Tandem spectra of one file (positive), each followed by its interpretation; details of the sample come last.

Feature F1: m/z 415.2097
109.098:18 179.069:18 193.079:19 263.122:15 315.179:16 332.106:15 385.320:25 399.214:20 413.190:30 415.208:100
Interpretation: Ion formula probably C24H31O6+. This scan alone may not settle the call. Some main peaks are unassigned, so the spectrum may be mixed. Elutes at 228 s.

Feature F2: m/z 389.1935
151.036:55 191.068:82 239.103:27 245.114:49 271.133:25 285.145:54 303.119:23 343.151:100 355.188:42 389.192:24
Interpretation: Ion formula probably C20H30NaO6+. Elutes at 237 s.
Assigned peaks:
- 389.192 = precursor
- 343.151 = C18H24NaO5+
- 285.145 = C16H22NaO3+
- 239.103 = C14H16NaO2+
- 191.068 = C9H12NaO3+
- 151.036 = C6H8NaO3+

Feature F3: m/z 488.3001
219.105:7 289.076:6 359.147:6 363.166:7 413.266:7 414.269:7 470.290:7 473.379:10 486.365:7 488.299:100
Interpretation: Ion formula probably C26H43NNaO6+. This scan alone may not settle the call. Elutes at 191 s.

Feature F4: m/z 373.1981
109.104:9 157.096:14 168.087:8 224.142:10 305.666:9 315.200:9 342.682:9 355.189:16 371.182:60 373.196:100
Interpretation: Ion formula probably C20H30NaO5+. This scan alone may not settle the call. Elutes at 194 s.

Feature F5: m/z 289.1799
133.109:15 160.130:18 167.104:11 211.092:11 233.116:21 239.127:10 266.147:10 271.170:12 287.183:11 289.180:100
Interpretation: Ion formula probably C18H25O3+. Elutes at 179 s.

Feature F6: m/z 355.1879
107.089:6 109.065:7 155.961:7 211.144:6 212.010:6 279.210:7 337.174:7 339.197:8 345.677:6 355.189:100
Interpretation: Ion formula probably C20H28NaO4+. This scan alone may not settle the call. Elutes at 217 s.

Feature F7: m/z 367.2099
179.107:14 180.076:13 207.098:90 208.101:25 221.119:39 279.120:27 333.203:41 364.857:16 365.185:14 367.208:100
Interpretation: A weak lead: FA 18:2;O4, C18H32O6, [M+Na]+. This scan alone may not settle the call. Elutes at 245 s.
Assigned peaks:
- 367.208 = precursor
- 279.120 = C13H20NaO5+
- 207.098 = C10H16NaO3+
- 179.107 = C11H15O2+

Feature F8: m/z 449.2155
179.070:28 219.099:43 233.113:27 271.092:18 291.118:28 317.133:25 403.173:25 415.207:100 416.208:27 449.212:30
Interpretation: Ion formula probably C22H34NaO8+. This ion alone may not settle the call. Elutes at 241 s.
Assigned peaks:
- 449.212 = precursor
- 403.173 = C20H28NaO7+
- 317.133 = C16H22NaO5+
- 291.118 = C14H20NaO5+
- 271.092 = C14H16NaO4+
- 233.113 = C12H18NaO3+
- 179.070 = C10H11O3+

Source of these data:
Source: Cyanobacteria
Acquired on: maXis
Study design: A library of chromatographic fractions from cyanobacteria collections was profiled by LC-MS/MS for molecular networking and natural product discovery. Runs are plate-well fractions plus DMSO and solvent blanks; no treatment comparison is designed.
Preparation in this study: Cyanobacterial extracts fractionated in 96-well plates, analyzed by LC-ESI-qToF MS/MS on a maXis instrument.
Method: LC-ESI-qToF MS/MS, maXis
Study: Cyanobacteria
